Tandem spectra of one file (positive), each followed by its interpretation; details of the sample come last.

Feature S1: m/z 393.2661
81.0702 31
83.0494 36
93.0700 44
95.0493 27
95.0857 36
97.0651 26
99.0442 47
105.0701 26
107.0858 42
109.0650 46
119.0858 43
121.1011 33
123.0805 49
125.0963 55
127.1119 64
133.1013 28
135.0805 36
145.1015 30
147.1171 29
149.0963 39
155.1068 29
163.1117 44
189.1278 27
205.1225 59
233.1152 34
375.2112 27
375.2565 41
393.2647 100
Tentative composition C23H37O5+. Observed at 265 s.
Peak formulas, by exact mass: 393.2647 = C23H37O5+ precursor; 205.1225 = C13H17O2+; 189.1278 = C13H17O+; 163.1117 = C11H15O+; 155.1068 = C9H15O2+; 149.0963 = C10H13O+; 147.1171 = C11H15+; 145.1015 = C11H13+; 135.0805 = C9H11O+; 133.1013 = C10H13+; 127.1119 = C8H15O+; 125.0963 = C8H13O+; 123.0805 = C8H11O+; 121.1011 = C9H13+; 119.0858 = C9H11+; 109.0650 = C7H9O+; 107.0858 = C8H11+; 105.0701 = C8H9+; 99.0442 = C5H7O2+; 97.0651 = C6H9O+; 95.0857 = C7H11+; 95.0493 = C6H7O+; 93.0700 = C7H9+; 83.0494 = C5H7O+; 81.0702 = C6H9+

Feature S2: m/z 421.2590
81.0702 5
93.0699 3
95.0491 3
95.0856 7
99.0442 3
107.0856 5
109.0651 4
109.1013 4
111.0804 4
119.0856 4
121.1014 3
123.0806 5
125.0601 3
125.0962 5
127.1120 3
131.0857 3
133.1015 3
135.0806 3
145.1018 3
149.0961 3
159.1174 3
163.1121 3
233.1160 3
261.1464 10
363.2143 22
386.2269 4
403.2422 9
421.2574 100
The ion is C24H37O6+. Another ion of the same compound would help confirm this. Observed at 266 s.
Peak formulas, by exact mass: 421.2574 = C24H37O6+ precursor; 163.1121 = C11H15O+; 159.1174 = C12H15+; 149.0961 = C10H13O+; 145.1018 = C11H13+; 135.0806 = C9H11O+; 133.1015 = C10H13+; 131.0857 = C10H11+; 127.1120 = C8H15O+; 125.0962 = C8H13O+; 125.0601 = C7H9O2+; 123.0806 = C8H11O+; 121.1014 = C9H13+; 119.0856 = C9H11+; 111.0804 = C7H11O+; 109.1013 = C8H13+; 109.0651 = C7H9O+; 107.0856 = C8H11+; 99.0442 = C5H7O2+; 95.0856 = C7H11+; 95.0491 = C6H7O+; 93.0699 = C7H9+; 81.0702 = C6H9+

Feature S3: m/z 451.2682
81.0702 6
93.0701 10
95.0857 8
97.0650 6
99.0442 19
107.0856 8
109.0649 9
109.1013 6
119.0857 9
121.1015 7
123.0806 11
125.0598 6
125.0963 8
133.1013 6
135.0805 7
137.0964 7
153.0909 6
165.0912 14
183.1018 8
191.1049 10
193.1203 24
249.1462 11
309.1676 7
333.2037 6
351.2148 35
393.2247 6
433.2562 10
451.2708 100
Fragments with one fitting formula: 137.0964 C9H13O+, 135.0805 C9H11O+, 133.1013 C10H13+, 125.0963 C8H13O+, 125.0598 C7H9O2+, 123.0806 C8H11O+, 121.1015 C9H13+, 119.0857 C9H11+, 109.1013 C8H13+, 109.0649 C7H9O+, 107.0856 C8H11+, 99.0442 C5H7O2+, 97.0650 C6H9O+, 95.0857 C7H11+, 93.0701 C7H9+, 81.0702 C6H9+. Candidate ion formulas, none certain: C23H40NaO7+ (score 0.42, explains 100%). Observed at 266 s.

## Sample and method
Organism listed for the study: Homo sapiens
Mass spectrometer: Q Exactive
Study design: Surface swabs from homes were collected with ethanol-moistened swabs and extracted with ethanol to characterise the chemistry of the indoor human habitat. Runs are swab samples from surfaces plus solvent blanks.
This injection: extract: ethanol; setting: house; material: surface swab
Project: Homechem LCMS data
MassIVE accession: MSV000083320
